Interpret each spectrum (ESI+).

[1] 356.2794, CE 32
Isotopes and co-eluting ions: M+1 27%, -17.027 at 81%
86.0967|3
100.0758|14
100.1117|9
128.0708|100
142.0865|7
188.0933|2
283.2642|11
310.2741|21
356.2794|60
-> [M+H]+ of C20H37NO4; probably 1-(3-dodecoxy-3-oxopropyl)pyrrolidine-2-carboxylic acid, CCCCCCCCCCCCOC(=O)CCN1CCCC1C(=O)O or a near isomer. Class: Carboxylic acids and derivatives. Retention 14.6 min.
Structure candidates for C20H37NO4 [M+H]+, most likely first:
- 71% 1-(3-dodecoxy-3-oxopropyl)pyrrolidine-2-carboxylic acid, CCCCCCCCCCCCOC(=O)CCN1CCCC1C(=O)O
- 29% none of these
Peaks:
- m/z 356.2794 precursor
- m/z 310.2741 C19H36NO2+ (CH2O2 lost)
- m/z 283.2642 C18H35O2+ (C2H3NO2 lost)
- m/z 142.0865 C7H12NO2+
- m/z 128.0708 C6H10NO2+
- m/z 100.1117 C6H14N+
- m/z 100.0758 C5H10NO+

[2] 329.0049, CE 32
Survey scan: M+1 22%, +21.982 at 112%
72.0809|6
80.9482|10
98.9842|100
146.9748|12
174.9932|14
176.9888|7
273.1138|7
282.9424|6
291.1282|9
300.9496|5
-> Reads as inorganic or metal-containing ion. Retention 14.6 min.

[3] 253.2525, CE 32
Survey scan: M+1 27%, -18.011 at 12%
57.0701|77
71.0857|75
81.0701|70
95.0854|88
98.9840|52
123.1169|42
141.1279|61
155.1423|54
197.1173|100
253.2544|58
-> Low-mass fragments fit 141.1279 C9H17O+, 123.1169 C9H15+, 95.0854 C7H11+, 81.0701 C6H9+, 71.0857 C5H11+, 57.0701 C4H9+. Retention 14.6 min.

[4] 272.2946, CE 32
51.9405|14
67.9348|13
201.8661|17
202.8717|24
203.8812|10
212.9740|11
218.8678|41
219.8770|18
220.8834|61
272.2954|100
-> Reads as inorganic or metal-containing ion. The spectrum may be mixed. Retention 14.7 min.

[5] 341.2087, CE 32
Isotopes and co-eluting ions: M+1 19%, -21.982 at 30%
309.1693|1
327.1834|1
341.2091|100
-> Composition C20H30NaO3+; not identified further. Another ion of the same compound would help confirm this. Retention 14.7 min.

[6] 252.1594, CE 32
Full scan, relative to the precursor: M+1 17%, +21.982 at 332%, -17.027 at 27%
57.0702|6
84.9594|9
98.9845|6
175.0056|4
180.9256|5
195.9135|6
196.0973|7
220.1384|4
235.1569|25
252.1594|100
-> Tentatively 2,6-Di-tert-butyl-4-nitrophenol, CC(C)(C)c1cc([N+](=O)[O-])cc(C(C)(C)C)c1O (C14H21NO3, [M+H]+). Retention 14.6 min.
Structure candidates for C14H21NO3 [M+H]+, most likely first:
- 66% 2,6-Di-tert-butyl-4-nitrophenol, CC(C)(C)c1cc([N+](=O)[O-])cc(C(C)(C)C)c1O
- 4% 2,6-di(butan-2-yl)-4-nitrophenol, CCC(C)c1cc([N+](=O)[O-])cc(C(C)CC)c1O
- 30% none of these
Peaks:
- m/z 252.1594 precursor
- m/z 235.1569 C14H21NO2+•
- m/z 196.0973 C10H14NO3+ (C4H8 lost)
- m/z 57.0702 C4H9+ (C10H13NO3 lost)

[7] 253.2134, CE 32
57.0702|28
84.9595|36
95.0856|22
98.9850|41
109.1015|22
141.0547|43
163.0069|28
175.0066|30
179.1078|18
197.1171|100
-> Low-mass fragments fit 57.0702 C4H9+. The spectrum may be mixed. Retention 14.6 min.

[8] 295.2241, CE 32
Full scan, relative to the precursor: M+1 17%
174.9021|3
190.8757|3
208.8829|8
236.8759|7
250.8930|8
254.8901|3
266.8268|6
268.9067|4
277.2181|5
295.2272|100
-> No annotation. Retention 14.7 min.

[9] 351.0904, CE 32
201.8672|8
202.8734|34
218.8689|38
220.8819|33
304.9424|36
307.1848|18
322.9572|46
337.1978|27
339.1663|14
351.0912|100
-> Unknown. The spectrum may be mixed. Retention 14.6 min.

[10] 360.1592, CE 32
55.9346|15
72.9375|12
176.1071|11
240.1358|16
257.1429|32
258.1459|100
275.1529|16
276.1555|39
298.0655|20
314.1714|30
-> Unassigned. The spectrum may be mixed. Retention 14.7 min.

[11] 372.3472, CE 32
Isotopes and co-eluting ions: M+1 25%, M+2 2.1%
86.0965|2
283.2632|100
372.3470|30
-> [M]+ of C22H46NO3; probably 2-hexadecanoyloxyethyl-(2-hydroxyethyl)-dimethylazanium, CCCCCCCCCCCCCCCC(=O)OCC[N+](C)(C)CCO or a near isomer. Class: Organonitrogen compounds. Retention 14.6 min.
Structure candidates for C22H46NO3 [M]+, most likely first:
- 72% 2-hexadecanoyloxyethyl-(2-hydroxyethyl)-dimethylazanium, CCCCCCCCCCCCCCCC(=O)OCC[N+](C)(C)CCO
- 28% none of these
Peaks:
- m/z 372.3470 precursor
- m/z 283.2632 C18H35O2+ (C4H11NO lost)

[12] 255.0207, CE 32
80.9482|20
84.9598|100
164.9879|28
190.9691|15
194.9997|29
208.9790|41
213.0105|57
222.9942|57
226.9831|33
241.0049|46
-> Likely calcium adduct ion: CaC6H15O6S+. The spectrum may be mixed. Retention 14.7 min.

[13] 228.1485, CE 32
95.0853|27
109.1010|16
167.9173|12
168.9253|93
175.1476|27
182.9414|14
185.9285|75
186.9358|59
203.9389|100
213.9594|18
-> Low-mass fragments fit 109.1010 C8H13+, 95.0853 C7H11+. The spectrum may be mixed. Retention 14.6 min.

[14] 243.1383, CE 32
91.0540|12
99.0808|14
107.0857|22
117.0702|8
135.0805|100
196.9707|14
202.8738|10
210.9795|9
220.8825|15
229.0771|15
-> Low-mass fragments fit 135.0805 C9H11O+, 117.0702 C9H9+, 107.0857 C8H11+, 99.0808 C6H11O+, 91.0540 C7H7+. Candidate ion formulas, none certain: C16H19O2+ (score 0.49, explains 44%). The spectrum may be mixed. Retention 14.7 min.

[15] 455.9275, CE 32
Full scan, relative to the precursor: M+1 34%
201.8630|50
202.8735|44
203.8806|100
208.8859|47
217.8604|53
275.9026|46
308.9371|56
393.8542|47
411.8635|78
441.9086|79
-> Reads as inorganic or metal-containing ion. Retention 14.7 min.

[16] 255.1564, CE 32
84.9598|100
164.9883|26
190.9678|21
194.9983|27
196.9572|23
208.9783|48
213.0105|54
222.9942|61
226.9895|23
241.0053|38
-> Not annotated. The spectrum may be mixed. Retention 14.7 min.

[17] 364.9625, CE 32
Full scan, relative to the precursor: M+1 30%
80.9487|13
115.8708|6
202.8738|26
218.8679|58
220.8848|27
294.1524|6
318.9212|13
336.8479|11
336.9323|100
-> Reads as inorganic or metal-containing ion. Retention 14.6 min.

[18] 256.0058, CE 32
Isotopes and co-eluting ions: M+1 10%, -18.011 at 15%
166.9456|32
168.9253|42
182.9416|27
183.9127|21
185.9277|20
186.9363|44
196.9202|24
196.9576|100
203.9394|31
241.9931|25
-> Reads as inorganic or metal-containing ion. Retention 14.6 min.

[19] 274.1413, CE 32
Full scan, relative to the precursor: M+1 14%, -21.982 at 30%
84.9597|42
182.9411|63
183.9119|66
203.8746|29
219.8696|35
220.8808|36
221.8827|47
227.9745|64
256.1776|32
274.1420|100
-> Composition C14H21NNaO3+; not identified further. Another ion of the same compound would help confirm this. Much of the strong signal is not assigned to this ion. Retention 14.6 min.

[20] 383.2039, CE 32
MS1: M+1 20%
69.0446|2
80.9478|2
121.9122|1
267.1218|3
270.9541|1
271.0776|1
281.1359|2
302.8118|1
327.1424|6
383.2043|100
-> Tentatively Tributyl citrate, CCCCOC(=O)CC(O)(CC(=O)OCCCC)C(=O)OCCCC (C18H32O7, [M+Na]+). Retention 14.6 min.

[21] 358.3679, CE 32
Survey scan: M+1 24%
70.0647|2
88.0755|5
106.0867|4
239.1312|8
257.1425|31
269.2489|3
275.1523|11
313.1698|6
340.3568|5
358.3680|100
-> Ion C22H48NO2+, likely [M+NH4]+ of C22H44O2; structure open. Retention 14.6 min.

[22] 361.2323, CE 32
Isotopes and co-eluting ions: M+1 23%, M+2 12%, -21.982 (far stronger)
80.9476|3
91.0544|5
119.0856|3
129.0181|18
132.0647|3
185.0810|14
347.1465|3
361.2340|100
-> Low-mass fragments fit 119.0856 C9H11+, 91.0544 C7H7+. Retention 14.6 min.

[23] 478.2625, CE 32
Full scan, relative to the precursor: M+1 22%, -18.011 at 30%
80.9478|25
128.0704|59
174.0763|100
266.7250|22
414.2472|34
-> Mass differences fit CH2O2 + H2O to 414.2472. Candidate ion formulas, none certain: C26H40NO5S+ (score 0.68, explains 71%). Assuming C26H40NO5S+: fragments: 414.2472 C25H36NO2S+, 174.0763 C7H12NO4+, 128.0704 C6H10NO2+. Retention 14.7 min.

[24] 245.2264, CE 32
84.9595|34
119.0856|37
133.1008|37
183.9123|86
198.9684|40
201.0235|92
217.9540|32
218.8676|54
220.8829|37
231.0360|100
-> Low-mass fragments fit 133.1008 C10H13+, 119.0856 C9H11+. The spectrum may be mixed. Retention 14.6 min.

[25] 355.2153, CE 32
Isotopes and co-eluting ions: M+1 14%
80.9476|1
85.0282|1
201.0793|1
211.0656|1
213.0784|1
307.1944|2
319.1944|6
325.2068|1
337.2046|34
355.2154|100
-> Mass differences fit H2O to 337.2046, 2 H2O to 319.1944. Retention 14.5 min.

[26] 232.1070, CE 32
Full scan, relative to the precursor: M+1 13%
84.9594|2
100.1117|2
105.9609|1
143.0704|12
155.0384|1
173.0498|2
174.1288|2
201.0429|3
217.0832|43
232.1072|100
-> Low-mass fragments fit 100.1117 C6H14N+. Retention 14.6 min.

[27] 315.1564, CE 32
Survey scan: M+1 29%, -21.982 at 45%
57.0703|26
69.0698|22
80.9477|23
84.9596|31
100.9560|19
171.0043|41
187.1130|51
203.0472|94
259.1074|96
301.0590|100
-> Low-mass fragments fit 69.0698 C5H9+, 57.0703 C4H9+. Retention 14.6 min.

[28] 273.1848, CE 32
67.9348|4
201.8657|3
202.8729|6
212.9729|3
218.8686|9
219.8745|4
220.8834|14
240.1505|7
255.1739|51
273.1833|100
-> Mass differences fit H2O to 255.1739. Candidate ion formulas, none certain: C18H25O2+ (score 0.90, explains 37%). Top candidate: [M+H]+ of C18H24O2. The spectrum may be mixed. Retention 14.6 min.

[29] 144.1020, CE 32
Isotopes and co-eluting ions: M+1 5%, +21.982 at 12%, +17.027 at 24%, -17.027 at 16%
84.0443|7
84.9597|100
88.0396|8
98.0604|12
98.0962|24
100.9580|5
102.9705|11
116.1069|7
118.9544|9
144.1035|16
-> Composition C7H14NO2+; not identified further. Much of the strong signal is not assigned to this ion. Retention 14.6 min.

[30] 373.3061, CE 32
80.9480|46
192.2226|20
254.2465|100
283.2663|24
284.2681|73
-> Composition C20H41N2O4+; not identified further. This scan alone may not settle the call. The spectrum may be mixed. Retention 14.6 min.

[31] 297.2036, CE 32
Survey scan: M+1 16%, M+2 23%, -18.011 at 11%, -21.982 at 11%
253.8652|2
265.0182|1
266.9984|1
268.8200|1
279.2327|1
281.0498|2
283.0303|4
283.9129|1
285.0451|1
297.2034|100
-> Reads as siloxane background ion. This scan alone may not settle the call. Retention 14.6 min.

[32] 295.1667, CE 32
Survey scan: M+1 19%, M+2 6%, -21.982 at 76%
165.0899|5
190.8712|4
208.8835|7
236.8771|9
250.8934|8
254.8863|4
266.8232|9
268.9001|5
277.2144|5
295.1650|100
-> Unassigned. Retention 14.6 min.

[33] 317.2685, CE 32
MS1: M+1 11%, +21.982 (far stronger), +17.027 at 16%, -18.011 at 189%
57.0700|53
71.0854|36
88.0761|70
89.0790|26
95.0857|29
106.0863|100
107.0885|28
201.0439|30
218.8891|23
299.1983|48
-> Low-mass fragments fit 106.0863 C4H12NO2+, 95.0857 C7H11+, 88.0761 C4H10NO+, 71.0854 C5H11+, 57.0700 C4H9+. Retention 14.6 min.

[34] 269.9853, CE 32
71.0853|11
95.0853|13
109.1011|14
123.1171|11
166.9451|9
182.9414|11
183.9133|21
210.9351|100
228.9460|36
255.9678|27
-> Reads as inorganic or metal-containing ion. The spectrum may be mixed. Retention 14.6 min.

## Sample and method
Sample origin: Homo sapiens
MS platform: Thermo Q Exactive HF-X Orbitrap
Run details: birth outcome: Not-live birth; material: seminal plasma; clinical group: low semen quality; seminal quality: LSQ; chromatography: Reversed phase; Acquity UPLC HSS T3 C18 (100 x 2.1mm, 1.8um)
Data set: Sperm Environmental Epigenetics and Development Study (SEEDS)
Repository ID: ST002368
